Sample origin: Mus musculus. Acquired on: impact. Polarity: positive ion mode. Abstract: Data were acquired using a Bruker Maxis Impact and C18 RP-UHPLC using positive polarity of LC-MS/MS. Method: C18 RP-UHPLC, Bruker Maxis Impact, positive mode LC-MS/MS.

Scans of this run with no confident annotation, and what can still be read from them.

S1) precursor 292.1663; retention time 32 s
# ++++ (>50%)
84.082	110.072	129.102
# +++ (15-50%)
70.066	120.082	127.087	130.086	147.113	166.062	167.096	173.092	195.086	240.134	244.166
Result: Small ions: 84.082 C5H10N+, 70.066 C4H8N+. Commonly read as 84.082 (lysine or pipecolate immonium), 70.066 (proline immonium), though other structures fit. Tentative formulas, best first: C15H22N3O3+ (score 0.41, explains 96%). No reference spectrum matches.

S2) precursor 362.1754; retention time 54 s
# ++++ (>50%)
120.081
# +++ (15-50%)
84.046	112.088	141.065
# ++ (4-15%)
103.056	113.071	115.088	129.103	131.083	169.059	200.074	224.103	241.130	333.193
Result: Small ions: 115.088 C5H11N2O+, 84.046 C4H6NO+. Commonly read as 84.046 (glutamate or glutamine fragment), though other structures fit. Tentative formulas, best first: C15H28N3O5S+ (score 0.09, explains 92%). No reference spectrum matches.

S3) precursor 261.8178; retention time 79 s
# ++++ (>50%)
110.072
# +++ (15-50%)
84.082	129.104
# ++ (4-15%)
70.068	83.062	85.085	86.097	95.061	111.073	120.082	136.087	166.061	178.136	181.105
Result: Formula: undetermined. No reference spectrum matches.

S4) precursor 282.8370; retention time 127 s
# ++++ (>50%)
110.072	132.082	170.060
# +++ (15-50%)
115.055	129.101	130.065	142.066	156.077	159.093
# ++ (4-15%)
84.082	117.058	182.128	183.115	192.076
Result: Formula: undetermined. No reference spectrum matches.

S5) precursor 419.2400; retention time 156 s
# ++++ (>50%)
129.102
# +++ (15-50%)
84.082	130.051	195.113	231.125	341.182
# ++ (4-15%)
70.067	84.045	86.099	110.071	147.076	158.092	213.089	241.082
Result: Small ions: 84.082 C5H10N+, 84.045 C4H6NO+. Commonly read as 84.082 (lysine or pipecolate immonium), though other structures fit. Formula: undetermined. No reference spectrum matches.

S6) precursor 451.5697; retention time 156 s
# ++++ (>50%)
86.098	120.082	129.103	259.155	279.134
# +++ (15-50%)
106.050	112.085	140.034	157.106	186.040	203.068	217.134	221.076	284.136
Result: Small ions: 86.098 C5H12N+. Commonly read as 86.098 (leucine or isoleucine immonium), though other structures fit. Formula: undetermined. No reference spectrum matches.

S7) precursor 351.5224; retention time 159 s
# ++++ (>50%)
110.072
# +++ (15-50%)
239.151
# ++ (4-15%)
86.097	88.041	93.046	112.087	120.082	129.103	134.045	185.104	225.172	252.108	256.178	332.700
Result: Small ions: 88.041 C3H6NO2+, 86.097 C5H12N+. Formula: undetermined. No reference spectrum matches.

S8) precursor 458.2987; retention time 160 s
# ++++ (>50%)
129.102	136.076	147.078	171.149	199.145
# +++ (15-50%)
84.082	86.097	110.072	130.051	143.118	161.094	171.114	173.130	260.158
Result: Ion formula probably C21H40N5O6+.
Structure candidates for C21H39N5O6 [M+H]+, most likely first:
  CC(NC(=O)C(C)NC(=O)C(NC(=O)C(NC(=O)C(N)C(C)C)C(C)C)C(C)C)C(=O)O (in silico): 0.13
  not listed: 0.87
Annotated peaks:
  199.145 = C10H19N2O2+
  173.130 = C8H17N2O2+
  171.149 = C9H19N2O+
  171.114 = C8H15N2O2+
  161.094 = C6H13N2O3+
  147.078 = C5H11N2O3+
  143.118 = C7H15N2O+
  136.076 = C8H10NO+
  130.051 = C5H8NO3+
  110.072 = C5H8N3+
  86.097 = C5H12N+
  84.082 = C5H10N+

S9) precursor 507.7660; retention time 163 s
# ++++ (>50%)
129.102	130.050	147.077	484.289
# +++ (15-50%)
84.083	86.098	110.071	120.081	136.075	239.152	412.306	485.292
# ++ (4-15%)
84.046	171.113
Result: Small ions: 86.098 C5H12N+, 84.046 C4H6NO+. Commonly read as 86.098 (leucine or isoleucine immonium), though other structures fit. Formula: undetermined. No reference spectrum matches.

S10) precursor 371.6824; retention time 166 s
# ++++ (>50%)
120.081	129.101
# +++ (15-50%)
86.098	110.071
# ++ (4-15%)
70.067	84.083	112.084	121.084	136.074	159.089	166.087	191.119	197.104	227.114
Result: Small ions: 86.098 C5H12N+, 84.083 C5H10N+, 70.067 C4H8N+. Commonly read as 86.098 (leucine or isoleucine immonium), though other structures fit. Formula: undetermined. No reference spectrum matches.

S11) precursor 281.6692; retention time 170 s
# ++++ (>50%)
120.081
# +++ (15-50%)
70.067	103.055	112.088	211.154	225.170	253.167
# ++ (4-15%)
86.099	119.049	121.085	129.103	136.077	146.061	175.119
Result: Formula: undetermined. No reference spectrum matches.

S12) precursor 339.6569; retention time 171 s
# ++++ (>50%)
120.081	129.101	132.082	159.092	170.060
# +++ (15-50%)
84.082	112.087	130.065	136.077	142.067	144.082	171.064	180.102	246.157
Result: Small ions: 84.082 C5H10N+. Commonly read as 84.082 (lysine or pipecolate immonium), though other structures fit. Formula: undetermined. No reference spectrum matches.

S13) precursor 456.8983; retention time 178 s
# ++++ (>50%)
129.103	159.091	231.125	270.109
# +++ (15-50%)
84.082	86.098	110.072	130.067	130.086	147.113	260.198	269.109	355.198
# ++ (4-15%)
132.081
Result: Small ions: 86.098 C5H12N+, 84.082 C5H10N+. Commonly read as 86.098 (leucine or isoleucine immonium), 84.082 (lysine or pipecolate immonium), though other structures fit. Formula: undetermined. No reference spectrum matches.

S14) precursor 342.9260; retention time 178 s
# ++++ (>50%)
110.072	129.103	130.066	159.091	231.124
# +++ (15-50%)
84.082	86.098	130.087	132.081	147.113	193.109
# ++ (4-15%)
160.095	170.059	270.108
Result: Small ions: 86.098 C5H12N+, 84.082 C5H10N+. Commonly read as 86.098 (leucine or isoleucine immonium), 84.082 (lysine or pipecolate immonium), though other structures fit. Formula: undetermined. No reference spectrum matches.

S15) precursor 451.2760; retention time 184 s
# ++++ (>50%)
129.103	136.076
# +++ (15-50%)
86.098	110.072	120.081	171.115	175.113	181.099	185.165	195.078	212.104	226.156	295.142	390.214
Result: Small ions: 86.098 C5H12N+. Commonly read as 86.098 (leucine or isoleucine immonium), though other structures fit. Formula: undetermined. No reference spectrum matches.

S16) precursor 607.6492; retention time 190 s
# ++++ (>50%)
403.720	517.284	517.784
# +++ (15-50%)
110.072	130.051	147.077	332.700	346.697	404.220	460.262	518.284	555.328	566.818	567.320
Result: Formula: undetermined. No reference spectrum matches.

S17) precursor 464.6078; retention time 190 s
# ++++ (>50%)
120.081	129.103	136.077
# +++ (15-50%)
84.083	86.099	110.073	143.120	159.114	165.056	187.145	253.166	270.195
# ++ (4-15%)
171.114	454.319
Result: Small ions: 84.083 C5H10N+. Commonly read as 84.083 (lysine or pipecolate immonium), though other structures fit. Formula: undetermined. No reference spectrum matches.

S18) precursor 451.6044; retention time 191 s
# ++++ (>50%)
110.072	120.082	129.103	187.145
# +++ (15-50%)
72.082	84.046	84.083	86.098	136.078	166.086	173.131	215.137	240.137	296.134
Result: Small ions: 86.098 C5H12N+, 84.083 C5H10N+, 84.046 C4H6NO+, 72.082 C4H10N+. Commonly read as 86.098 (leucine or isoleucine immonium), 84.083 (lysine or pipecolate immonium), 84.046 (glutamate or glutamine fragment), though other structures fit. Formula: undetermined. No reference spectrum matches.

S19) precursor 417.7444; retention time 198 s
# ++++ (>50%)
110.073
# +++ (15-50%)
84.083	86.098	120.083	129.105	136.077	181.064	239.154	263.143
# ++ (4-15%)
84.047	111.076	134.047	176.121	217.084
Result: Small ions: 84.083 C5H10N+. Commonly read as 84.083 (lysine or pipecolate immonium), though other structures fit. Formula: undetermined. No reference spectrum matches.

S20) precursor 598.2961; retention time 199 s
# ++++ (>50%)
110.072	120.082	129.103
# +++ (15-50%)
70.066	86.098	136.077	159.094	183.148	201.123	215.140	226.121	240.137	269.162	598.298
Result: Small ions: 86.098 C5H12N+, 70.066 C4H8N+. Commonly read as 86.098 (leucine or isoleucine immonium), 70.066 (proline immonium), though other structures fit. Formula: undetermined. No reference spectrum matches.

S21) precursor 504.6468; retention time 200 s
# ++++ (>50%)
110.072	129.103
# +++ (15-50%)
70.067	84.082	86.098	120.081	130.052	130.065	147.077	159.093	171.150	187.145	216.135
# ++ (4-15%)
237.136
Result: Small ions: 86.098 C5H12N+, 84.082 C5H10N+, 70.067 C4H8N+. Commonly read as 86.098 (leucine or isoleucine immonium), 84.082 (lysine or pipecolate immonium), 70.067 (proline immonium), though other structures fit. Formula: undetermined. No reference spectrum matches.

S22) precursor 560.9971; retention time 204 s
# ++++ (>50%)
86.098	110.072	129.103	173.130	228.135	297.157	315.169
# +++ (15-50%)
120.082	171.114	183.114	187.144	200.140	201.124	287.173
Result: Small ions: 86.098 C5H12N+. Commonly read as 86.098 (leucine or isoleucine immonium), though other structures fit. Formula: undetermined. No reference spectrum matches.

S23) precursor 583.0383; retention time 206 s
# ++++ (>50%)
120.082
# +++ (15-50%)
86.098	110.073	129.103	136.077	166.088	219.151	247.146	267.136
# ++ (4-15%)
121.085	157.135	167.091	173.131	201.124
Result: Small ions: 86.098 C5H12N+. Commonly read as 86.098 (leucine or isoleucine immonium), though other structures fit. Formula: undetermined. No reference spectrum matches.

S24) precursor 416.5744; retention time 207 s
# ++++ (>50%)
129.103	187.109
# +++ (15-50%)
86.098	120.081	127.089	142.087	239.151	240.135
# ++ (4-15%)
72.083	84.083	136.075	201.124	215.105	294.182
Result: Small ions: 127.089 C6H11N2O+, 86.098 C5H12N+, 72.083 C4H10N+. Commonly read as 86.098 (leucine or isoleucine immonium), though other structures fit. Formula: undetermined. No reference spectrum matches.

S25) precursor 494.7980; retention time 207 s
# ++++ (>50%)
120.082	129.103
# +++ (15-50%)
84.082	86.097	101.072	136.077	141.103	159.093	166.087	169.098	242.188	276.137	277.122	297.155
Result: Small ions: 101.072 C4H9N2O+, 86.097 C5H12N+, 84.082 C5H10N+. Commonly read as 86.097 (leucine or isoleucine immonium), 84.082 (lysine or pipecolate immonium), though other structures fit. Formula: undetermined. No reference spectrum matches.

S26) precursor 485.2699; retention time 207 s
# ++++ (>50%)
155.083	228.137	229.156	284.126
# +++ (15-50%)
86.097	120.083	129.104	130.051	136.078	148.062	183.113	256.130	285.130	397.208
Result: Ion formula probably C21H37N6O7+. The call may need more than this one scan.
Annotated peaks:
  397.208 = C18H29N4O6+ (loss of C3H8N2O)
  284.126 = C12H18N3O5+
  256.130 = C11H18N3O4+
  229.156 = C11H21N2O3+
  183.113 = C9H15N2O2+
  155.083 = C7H11N2O2+
  136.078 = C8H10NO+
  130.051 = C5H8NO3+
  86.097 = C5H12N+

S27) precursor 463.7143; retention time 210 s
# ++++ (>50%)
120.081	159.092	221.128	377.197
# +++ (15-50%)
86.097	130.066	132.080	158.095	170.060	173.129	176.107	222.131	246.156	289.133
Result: Small ions: 86.097 C5H12N+. Commonly read as 86.097 (leucine or isoleucine immonium), though other structures fit. Formula: undetermined. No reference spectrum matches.

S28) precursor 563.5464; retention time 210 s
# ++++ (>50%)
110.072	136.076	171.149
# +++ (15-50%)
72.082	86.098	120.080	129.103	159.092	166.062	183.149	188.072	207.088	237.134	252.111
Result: Small ions: 86.098 C5H12N+, 72.082 C4H10N+. Commonly read as 86.098 (leucine or isoleucine immonium), though other structures fit. Formula: undetermined. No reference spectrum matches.

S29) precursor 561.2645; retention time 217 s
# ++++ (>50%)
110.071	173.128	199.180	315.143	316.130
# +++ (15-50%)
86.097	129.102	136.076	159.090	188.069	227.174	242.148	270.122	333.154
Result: Small ions: 86.097 C5H12N+. Commonly read as 86.097 (leucine or isoleucine immonium), though other structures fit. Formula: undetermined. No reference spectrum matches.
